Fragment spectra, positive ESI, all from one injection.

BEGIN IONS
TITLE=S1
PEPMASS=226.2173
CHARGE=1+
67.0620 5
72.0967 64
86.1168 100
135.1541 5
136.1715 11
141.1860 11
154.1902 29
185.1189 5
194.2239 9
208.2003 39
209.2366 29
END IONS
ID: Tentative composition C14H28NO+. This scan alone may not settle the call. Much of the strong signal is not assigned to this ion. RT 32.7 min.

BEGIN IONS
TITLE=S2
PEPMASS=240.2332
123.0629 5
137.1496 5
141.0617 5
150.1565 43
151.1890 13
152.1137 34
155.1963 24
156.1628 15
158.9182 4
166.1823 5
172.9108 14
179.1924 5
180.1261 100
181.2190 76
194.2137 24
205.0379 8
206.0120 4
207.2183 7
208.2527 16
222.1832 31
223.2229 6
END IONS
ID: Tentative composition C15H30NO+. This scan alone may not settle the call. Much of the strong signal is not assigned to this ion. RT 33.0 min.

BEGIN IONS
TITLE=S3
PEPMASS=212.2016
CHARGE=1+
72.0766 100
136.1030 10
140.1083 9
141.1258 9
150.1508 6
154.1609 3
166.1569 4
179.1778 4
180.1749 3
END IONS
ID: Tentative composition C13H26NO+. Much of the strong signal is not assigned to this ion. RT 32.8 min.

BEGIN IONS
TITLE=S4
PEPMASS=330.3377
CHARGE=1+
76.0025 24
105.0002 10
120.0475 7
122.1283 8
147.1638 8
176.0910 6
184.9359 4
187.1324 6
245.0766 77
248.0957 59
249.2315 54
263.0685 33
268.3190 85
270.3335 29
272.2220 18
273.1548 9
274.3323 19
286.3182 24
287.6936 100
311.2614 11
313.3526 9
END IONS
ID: Tentative composition C20H44NO2+. Much of the strong signal is not assigned to this ion. RT 32.9 min.

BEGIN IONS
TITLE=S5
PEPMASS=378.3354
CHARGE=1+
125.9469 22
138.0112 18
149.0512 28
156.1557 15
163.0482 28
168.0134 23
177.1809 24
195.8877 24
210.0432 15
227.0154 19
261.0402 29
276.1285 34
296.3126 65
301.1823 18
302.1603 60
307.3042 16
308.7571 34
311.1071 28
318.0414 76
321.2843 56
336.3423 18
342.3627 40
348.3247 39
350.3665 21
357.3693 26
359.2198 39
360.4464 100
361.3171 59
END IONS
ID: Tentative composition C22H45NNaO2+. This ion alone may not settle the call. Much of the strong signal is not assigned to this ion. RT 32.7 min.

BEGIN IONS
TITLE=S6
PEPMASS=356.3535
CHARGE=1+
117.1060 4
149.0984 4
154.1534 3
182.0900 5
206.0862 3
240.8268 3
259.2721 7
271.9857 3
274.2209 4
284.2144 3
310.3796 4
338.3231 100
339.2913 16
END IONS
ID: Composition C22H46NO2+; not identified further. Much of the strong signal is not assigned to this ion. RT 32.8 min.

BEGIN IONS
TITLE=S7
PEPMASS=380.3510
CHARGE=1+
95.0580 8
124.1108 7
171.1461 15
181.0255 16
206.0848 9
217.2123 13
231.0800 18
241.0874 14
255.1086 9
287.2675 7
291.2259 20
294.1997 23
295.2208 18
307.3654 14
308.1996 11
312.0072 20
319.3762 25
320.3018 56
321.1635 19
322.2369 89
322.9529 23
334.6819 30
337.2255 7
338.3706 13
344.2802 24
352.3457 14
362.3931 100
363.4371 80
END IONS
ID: Composition C22H47NNaO2+; not identified further. This ion alone may not settle the call. Much of the strong signal is not assigned to this ion. RT 32.7 min.

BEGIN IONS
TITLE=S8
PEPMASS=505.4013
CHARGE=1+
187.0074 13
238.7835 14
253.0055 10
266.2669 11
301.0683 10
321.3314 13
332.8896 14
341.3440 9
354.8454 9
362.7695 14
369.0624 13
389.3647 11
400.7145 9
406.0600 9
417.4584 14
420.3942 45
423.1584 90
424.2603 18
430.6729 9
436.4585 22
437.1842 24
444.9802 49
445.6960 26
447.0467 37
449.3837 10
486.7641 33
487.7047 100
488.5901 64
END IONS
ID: Tentative composition C30H53N2O4+. This scan alone may not settle the call. Much of the strong signal is not assigned to this ion. RT 32.6 min.

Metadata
Organism or sample type: Homo sapiens
Mass spectrometer: LTQ Orbitrap Velos
Time: 48 h
Strain: HEK293T
Material: cells
Treatment: viral protein orf7b plasmid
Project: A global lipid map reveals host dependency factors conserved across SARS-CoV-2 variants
